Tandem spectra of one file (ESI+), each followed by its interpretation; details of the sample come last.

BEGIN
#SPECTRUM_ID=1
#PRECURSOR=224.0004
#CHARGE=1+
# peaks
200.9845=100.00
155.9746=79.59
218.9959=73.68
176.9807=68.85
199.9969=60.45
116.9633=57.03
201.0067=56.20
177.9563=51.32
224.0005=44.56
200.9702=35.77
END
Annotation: Likely inorganic or metal-containing ion. (p = 0.80). RT = 11 s

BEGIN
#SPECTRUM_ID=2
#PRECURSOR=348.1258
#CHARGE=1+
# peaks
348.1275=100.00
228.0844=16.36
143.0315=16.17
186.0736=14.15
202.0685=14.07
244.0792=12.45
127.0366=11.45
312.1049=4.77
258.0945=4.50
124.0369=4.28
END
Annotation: C12H23NNaO9+; most likely C12H23NO9 as [M+Na]+. No structure assigned. (p = 0.70). RT = 17 s.
Peak assignments: 348.1275 = C12H23NNaO9+ (precursor); 258.0945 = C9H17NNaO6+; 244.0792 = C8H15NNaO6+; 228.0844 = C8H15NNaO5+; 202.0685 = C6H13NNaO5+; 186.0736 = C6H13NNaO4+; 143.0315 = C4H8NaO4+; 127.0366 = C4H8NaO3+; 124.0369 = C4H7NNaO2+

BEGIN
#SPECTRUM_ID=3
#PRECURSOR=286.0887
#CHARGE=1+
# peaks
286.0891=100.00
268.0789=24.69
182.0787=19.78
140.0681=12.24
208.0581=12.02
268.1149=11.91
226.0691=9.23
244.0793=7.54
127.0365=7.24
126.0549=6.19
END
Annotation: C10H17NNaO7+; most likely C10H17NO7 as [M+Na]+. No structure assigned. (p = 0.77). RT = 18 s.
Peak assignments: 286.0891 = C10H17NNaO7+ (precursor); 268.0789 = C10H15NNaO6+; 244.0793 = C8H15NNaO6+; 226.0691 = C8H13NNaO5+; 208.0581 = C8H11NNaO4+; 182.0787 = C7H13NNaO3+; 140.0681 = C5H11NNaO2+; 127.0365 = C4H8NaO3+; 126.0549 = C6H8NO2+

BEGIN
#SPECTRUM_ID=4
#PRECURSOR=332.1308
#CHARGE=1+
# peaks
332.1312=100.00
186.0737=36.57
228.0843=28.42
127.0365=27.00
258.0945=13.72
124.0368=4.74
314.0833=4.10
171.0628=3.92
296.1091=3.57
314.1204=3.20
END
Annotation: Best ion formula, uncertain: C12H23NNaO8+. This ion alone may not settle the call. (p = 0.68). RT = 18 s.
Peak assignments: 332.1312 = C12H23NNaO8+ (precursor); 314.1204 = C12H21NNaO7+; 258.0945 = C9H17NNaO6+; 228.0843 = C8H15NNaO5+; 186.0737 = C6H13NNaO4+; 171.0628 = C6H12NaO4+; 127.0365 = C4H8NaO3+; 124.0368 = C4H7NNaO2+

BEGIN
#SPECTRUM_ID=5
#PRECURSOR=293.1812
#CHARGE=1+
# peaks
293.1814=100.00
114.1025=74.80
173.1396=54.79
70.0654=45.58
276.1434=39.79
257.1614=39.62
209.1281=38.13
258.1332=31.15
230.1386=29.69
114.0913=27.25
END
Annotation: C11H25N4O5+; most likely C11H24N4O5 as [M+H]+. No structure assigned. A better scan would help confirm this. (p = 0.86). RT = 19 s.
Peak assignments: 293.1814 = C11H25N4O5+ (precursor); 257.1614 = C11H21N4O3+; 173.1396 = C7H17N4O+; 114.1025 = C5H12N3+; 114.0913 = C6H12NO+; 70.0654 = C4H8N+
Candidates for C11H24N4O5 [M+H]+, with the chance of each: NC(N)=NCCCCNCC(=O)C(O)C(O)C(O)CO (in silico) (0.08); NC(N)=NCCCCNC(C=O)C(O)C(O)C(O)CO (in silico) (0.04); none of these (0.88)

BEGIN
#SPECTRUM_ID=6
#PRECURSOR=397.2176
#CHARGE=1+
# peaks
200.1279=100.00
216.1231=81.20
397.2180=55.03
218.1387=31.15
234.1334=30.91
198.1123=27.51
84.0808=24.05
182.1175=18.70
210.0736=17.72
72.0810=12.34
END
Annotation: Best ion formula, uncertain: C16H33N2O9+. (p = 0.57). RT = 19 s.
Peak assignments: 397.2180 = C16H33N2O9+ (precursor); 234.1334 = C10H20NO5+; 218.1387 = C10H20NO4+; 216.1231 = C10H18NO4+; 200.1279 = C10H18NO3+; 198.1123 = C10H16NO3+; 182.1175 = C10H16NO2+; 84.0808 = C5H10N+; 72.0810 = C4H10N+

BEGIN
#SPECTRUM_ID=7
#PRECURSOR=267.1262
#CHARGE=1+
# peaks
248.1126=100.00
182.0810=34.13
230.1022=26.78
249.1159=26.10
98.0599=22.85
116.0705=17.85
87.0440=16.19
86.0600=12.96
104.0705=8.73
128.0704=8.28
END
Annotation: Fragments with one fitting formula: 98.0599 C5H8NO+, 87.0440 C4H7O2+, 86.0600 C4H8NO+. RT = 20 s

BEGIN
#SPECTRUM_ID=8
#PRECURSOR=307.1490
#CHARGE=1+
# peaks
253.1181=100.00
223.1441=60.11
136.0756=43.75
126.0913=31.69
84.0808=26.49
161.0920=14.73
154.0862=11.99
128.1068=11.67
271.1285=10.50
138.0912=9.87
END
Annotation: C12H23N2O7+; most likely C12H22N2O7 as [M+H]+. No structure assigned. A better scan would help confirm this. (p = 0.80). RT = 20 s.
Peak assignments: 271.1285 = C12H19N2O5+; 253.1181 = C12H17N2O4+; 161.0920 = C6H13N2O3+; 154.0862 = C8H12NO2+; 138.0912 = C8H12NO+; 136.0756 = C8H10NO+; 128.1068 = C7H14NO+; 126.0913 = C7H12NO+; 84.0808 = C5H10N+
Candidates for C12H22N2O7 [M+H]+, with the chance of each: 4-amino-4,6-dideoxyglucose-alanopine, CC(NC(C)C(=O)NC1C(C)OC(O)C(O)C1O)C(=O)O (0.32); none of these (0.68)

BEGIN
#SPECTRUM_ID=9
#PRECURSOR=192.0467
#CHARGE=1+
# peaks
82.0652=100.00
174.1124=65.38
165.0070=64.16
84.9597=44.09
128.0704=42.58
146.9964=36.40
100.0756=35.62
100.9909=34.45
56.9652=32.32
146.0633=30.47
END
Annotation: No confident match or formula. RT = 20 s

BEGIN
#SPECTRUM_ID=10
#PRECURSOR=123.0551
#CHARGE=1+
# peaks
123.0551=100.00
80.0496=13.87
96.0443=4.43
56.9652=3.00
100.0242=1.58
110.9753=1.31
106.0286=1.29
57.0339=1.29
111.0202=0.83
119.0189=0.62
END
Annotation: Tentatively Nicotinamide, NC(=O)c1cccnc1 or a related isomer (C6H6N2O, [M+H]+). Likely class: Pyridines and derivatives. (p = 0.59). RT = 21 s.
Peak assignments: 123.0551 = C6H7N2O+ (precursor); 106.0286 = C6H4NO+; 96.0443 = C5H6NO+; 80.0496 = C5H6N+; 57.0339 = C3H5O+
Candidates for C6H6N2O [M+H]+, with the chance of each: Nicotinamide, NC(=O)c1cccnc1 (0.43); Isonicotinamide, NC(=O)c1ccncc1 (0.04); none of these (0.53)

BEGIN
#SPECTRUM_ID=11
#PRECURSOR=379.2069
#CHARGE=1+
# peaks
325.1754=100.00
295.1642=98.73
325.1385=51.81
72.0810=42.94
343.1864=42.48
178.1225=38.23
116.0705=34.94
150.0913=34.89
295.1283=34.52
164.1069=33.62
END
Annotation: C16H31N2O8+; most likely C16H30N2O8 as [M+H]+. No structure assigned. (p = 0.88). RT = 24 s.
Peak assignments: 343.1864 = C16H27N2O6+; 325.1754 = C16H25N2O5+; 295.1642 = C15H23N2O4+; 295.1283 = C14H19N2O5+; 178.1225 = C11H16NO+; 164.1069 = C10H14NO+; 150.0913 = C9H12NO+; 116.0705 = C5H10NO2+; 72.0810 = C4H10N+

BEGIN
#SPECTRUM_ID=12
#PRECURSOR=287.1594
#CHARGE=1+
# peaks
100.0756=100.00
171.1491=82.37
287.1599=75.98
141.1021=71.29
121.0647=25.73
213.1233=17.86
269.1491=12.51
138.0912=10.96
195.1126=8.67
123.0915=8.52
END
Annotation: Best ion formula, uncertain: C13H23N2O5+. A better scan would help confirm this. (p = 0.66). RT = 24 s.
Peak assignments: 287.1599 = C13H23N2O5+ (precursor); 269.1491 = C13H21N2O4+; 213.1233 = C10H17N2O3+; 195.1126 = C10H15N2O2+; 171.1491 = C9H19N2O+; 141.1021 = C7H13N2O+; 138.0912 = C8H12NO+; 123.0915 = C7H11N2+; 121.0647 = C8H9O+; 100.0756 = C5H10NO+

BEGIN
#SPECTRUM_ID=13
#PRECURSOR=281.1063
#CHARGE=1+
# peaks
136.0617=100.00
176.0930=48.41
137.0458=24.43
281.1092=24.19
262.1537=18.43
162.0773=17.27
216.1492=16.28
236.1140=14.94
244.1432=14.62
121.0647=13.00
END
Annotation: Fragments with one fitting formula: 137.0458 C5H5N4O+, 121.0647 C8H9O+. RT = 25 s

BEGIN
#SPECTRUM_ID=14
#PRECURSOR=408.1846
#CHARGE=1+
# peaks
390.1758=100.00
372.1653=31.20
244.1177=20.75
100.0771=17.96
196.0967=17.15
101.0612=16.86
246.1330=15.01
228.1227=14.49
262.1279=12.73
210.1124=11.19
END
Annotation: Formula candidates: C17H30NO10+, score 0.73. Top candidate: [M+H]+ of C17H29NO10. Assuming C17H30NO10+: fragment formulas: 390.1758 C17H28NO9+, 372.1653 C17H26NO8+, 262.1279 C11H20NO6+, 246.1330 C11H20NO5+, 244.1177 C11H18NO5+, 228.1227 C11H18NO4+, 210.1124 C11H16NO3+, 196.0967 C10H14NO3+. Mass differences fit C6H10O4 to 262.1279, C6H10O5 to 246.1330, C6H12O6 to 228.1227. RT = 26 s

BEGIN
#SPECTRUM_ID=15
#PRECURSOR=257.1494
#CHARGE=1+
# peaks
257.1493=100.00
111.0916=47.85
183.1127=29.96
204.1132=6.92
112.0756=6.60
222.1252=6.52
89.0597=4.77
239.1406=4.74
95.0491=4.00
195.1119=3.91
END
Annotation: Best ion formula, uncertain: C12H21N2O4+. (p = 0.78). RT = 27 s.
Peak assignments: 257.1493 = C12H21N2O4+ (precursor); 195.1119 = C10H15N2O2+; 183.1127 = C9H15N2O2+; 112.0756 = C6H10NO+; 111.0916 = C6H11N2+; 95.0491 = C6H7O+; 89.0597 = C4H9O2+

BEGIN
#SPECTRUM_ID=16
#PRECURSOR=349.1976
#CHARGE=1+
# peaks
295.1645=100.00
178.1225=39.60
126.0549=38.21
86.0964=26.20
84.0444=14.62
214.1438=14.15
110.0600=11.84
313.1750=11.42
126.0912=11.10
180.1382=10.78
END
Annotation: Best ion formula, uncertain: C15H29N2O7+. This ion alone may not settle the call. (p = 0.58). RT = 29 s.
Peak assignments: 313.1750 = C15H25N2O5+; 295.1645 = C15H23N2O4+; 214.1438 = C11H20NO3+; 180.1382 = C11H18NO+; 178.1225 = C11H16NO+; 126.0912 = C7H12NO+; 126.0549 = C6H8NO2+; 110.0600 = C6H8NO+; 86.0964 = C5H12N+; 84.0444 = C4H6NO+

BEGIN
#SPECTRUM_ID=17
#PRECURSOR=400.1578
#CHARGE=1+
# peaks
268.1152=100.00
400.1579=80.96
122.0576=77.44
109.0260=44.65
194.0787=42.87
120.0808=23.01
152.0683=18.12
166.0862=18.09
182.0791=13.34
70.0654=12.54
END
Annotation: Best ion formula, uncertain: C16H27NNaO9+. This ion alone may not settle the call. (p = 0.63). RT = 30 s.
Peak assignments: 400.1579 = C16H27NNaO9+ (precursor); 268.1152 = C11H19NNaO5+; 194.0787 = C8H13NNaO3+; 182.0791 = C7H13NNaO3+; 166.0862 = C9H12NO2+; 152.0683 = C6H11NNaO2+; 122.0576 = C5H9NNaO+; 120.0808 = C8H10N+; 109.0260 = C4H6NaO2+; 70.0654 = C4H8N+

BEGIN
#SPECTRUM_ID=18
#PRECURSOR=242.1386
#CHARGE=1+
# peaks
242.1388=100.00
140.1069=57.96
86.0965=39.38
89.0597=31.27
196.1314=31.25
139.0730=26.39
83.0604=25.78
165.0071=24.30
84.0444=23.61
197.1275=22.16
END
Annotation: Composition C12H20NO4+; not identified further. RT = 31 s

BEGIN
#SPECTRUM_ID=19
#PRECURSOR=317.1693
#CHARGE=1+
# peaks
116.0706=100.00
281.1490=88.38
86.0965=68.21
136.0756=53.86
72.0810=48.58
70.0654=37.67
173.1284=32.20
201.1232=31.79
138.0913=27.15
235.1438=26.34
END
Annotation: Formula candidates: C14H25N2O6+, score 0.55. Top candidate: [M+H]+ of C14H24N2O6. Assuming C14H25N2O6+: fragments: 281.1490 C14H21N2O4+, 235.1438 C13H19N2O2+, 201.1232 C9H17N2O3+, 173.1284 C8H17N2O2+, 138.0913 C8H12NO+, 136.0756 C8H10NO+, 116.0706 C5H10NO2+, 86.0965 C5H12N+, 72.0810 C4H10N+, 70.0654 C4H8N+. Mass differences fit 2 H2O to 281.1490. RT = 32 s

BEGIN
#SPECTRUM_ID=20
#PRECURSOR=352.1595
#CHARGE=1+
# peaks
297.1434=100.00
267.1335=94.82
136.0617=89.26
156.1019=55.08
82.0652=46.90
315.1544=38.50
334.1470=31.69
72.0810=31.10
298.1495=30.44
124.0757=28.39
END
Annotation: Fragments with one fitting formula: 156.1019 C8H14NO2+, 136.0617 C5H6N5+, 124.0757 C7H10NO+, 82.0652 C5H8N+, 72.0810 C4H10N+. Commonly read as 136.0617 (protonated adenine), though other structures fit. RT = 32 s

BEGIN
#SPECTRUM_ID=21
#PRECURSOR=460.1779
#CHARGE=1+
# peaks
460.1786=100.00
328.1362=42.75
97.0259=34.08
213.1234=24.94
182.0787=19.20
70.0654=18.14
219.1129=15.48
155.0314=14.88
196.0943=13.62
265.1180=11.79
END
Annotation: C18H31NNaO11+; most likely C18H31NO11 as [M+Na]+. No structure assigned. This ion alone may not settle the call. (p = 0.73). RT = 32 s.
Peak assignments: 460.1786 = C18H31NNaO11+ (precursor); 328.1362 = C13H23NNaO7+; 196.0943 = C8H15NNaO3+; 182.0787 = C7H13NNaO3+; 155.0314 = C5H8NaO4+; 97.0259 = C3H6NaO2+; 70.0654 = C4H8N+

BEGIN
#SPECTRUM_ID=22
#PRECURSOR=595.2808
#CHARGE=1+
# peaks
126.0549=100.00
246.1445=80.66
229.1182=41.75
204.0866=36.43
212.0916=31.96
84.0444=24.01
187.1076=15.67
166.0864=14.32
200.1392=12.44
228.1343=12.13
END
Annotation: C24H43N4O13+; most likely C24H42N4O13 as [M+H]+. No structure assigned. (p = 0.87). RT = 33 s.
Peak assignments: 246.1445 = C10H20N3O4+; 229.1182 = C10H17N2O4+; 228.1343 = C10H18N3O3+; 212.0916 = C10H14NO4+; 204.0866 = C8H14NO5+; 200.1392 = C9H18N3O2+; 187.1076 = C8H15N2O3+; 166.0864 = C9H12NO2+; 126.0549 = C6H8NO2+; 84.0444 = C4H6NO+

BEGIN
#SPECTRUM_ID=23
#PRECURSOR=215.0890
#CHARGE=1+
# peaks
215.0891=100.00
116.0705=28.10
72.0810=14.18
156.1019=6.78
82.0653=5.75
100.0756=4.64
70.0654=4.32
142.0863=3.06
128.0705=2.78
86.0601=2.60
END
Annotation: Fragments with one fitting formula: 142.0863 C7H12NO2+, 86.0601 C4H8NO+, 82.0653 C5H8N+, 72.0810 C4H10N+, 70.0654 C4H8N+. Commonly read as 70.0654 (proline immonium), though other structures fit. RT = 34 s

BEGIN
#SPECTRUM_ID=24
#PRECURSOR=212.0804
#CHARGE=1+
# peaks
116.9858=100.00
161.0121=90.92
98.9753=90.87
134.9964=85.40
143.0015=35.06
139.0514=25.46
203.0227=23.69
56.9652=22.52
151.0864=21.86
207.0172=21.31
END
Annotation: Fragments with one fitting formula: 151.0864 C8H11N2O+. RT = 34 s

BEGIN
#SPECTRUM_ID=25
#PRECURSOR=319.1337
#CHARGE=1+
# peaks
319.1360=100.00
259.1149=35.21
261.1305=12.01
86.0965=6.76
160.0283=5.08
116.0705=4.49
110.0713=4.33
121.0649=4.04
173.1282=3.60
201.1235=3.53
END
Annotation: Fragments with one fitting formula: 173.1282 C8H17N2O2+, 121.0649 C8H9O+, 116.0705 C5H10NO2+, 110.0713 C5H8N3+, 86.0965 C5H12N+. Commonly read as 86.0965 (leucine or isoleucine immonium), though other structures fit. RT = 36 s

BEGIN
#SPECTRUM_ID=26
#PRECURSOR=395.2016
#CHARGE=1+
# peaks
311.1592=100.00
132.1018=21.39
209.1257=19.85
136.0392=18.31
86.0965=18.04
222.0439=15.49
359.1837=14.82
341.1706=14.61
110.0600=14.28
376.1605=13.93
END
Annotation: C16H31N2O9+; most likely C16H30N2O9 as [M+H]+. No structure assigned. Likely class: Carboxylic acids and derivatives. (p = 0.83). RT = 36 s.
Peak assignments: 341.1706 = C16H25N2O6+; 311.1592 = C15H23N2O5+; 136.0392 = C7H6NO2+; 132.1018 = C6H14NO2+; 110.0600 = C6H8NO+; 86.0965 = C5H12N+

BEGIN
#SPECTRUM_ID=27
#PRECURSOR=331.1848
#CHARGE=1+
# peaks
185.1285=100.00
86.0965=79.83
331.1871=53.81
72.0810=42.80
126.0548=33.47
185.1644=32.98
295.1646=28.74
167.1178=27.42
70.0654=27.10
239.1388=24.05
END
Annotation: Best ion formula, uncertain: C15H27N2O6+. A better scan would help confirm this. (p = 0.63). RT = 37 s.
Peak assignments: 331.1871 = C15H27N2O6+ (precursor); 295.1646 = C15H23N2O4+; 239.1388 = C12H19N2O3+; 185.1644 = C10H21N2O+; 185.1285 = C9H17N2O2+; 167.1178 = C9H15N2O+; 126.0548 = C6H8NO2+; 86.0965 = C5H12N+; 72.0810 = C4H10N+; 70.0654 = C4H8N+
Candidates for C15H26N2O6 [M+H]+, with the chance of each: CC(C)CC(NC(=O)C1OC1C(=O)O)C(=O)NCCCCCO (0.08); CC12CN3CC(C)(CN(C1)C3C(O)C(O)C(O)C(O)CO)C2=O (0.06); none of these (0.86)

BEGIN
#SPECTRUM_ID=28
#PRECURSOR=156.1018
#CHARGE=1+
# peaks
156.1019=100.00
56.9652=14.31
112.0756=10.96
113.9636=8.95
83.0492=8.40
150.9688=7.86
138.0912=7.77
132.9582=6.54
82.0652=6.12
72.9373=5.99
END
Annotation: Composition C8H14NO2+; not identified further. RT = 38 s

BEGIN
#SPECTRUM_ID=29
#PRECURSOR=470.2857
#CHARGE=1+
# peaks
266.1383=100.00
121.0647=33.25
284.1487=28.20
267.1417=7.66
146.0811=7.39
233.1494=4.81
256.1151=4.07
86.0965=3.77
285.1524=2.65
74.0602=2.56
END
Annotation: Formula candidates: C23H40N3O7+, score 0.39. Fragments with one fitting formula: 146.0811 C6H12NO3+, 121.0647 C8H9O+. RT = 38 s

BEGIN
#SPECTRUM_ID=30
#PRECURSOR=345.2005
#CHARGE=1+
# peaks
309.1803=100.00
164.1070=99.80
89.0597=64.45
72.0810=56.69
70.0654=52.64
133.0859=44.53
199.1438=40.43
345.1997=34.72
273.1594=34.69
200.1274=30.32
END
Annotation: Formula candidates: C16H29N2O6+, score 0.10. Mass differences fit 2 H2O to 309.1803, C6H10O4 to 199.1438. Fragments with one fitting formula: 164.1070 C10H14NO+, 89.0597 C4H9O2+, 72.0810 C4H10N+, 70.0654 C4H8N+. Commonly read as 89.0597 (polyethylene glycol unit), 70.0654 (proline immonium), though other structures fit. RT = 39 s

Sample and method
Organism or sample type: Homo sapiens
Instrument: Q Exactive
Study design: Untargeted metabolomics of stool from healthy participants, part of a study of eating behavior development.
Material: stool
Extract: ethanol-water (9:1)
Clinical group: healthy
Method: C18 RP-UHPLC, Q Exactive, positive mode
Study: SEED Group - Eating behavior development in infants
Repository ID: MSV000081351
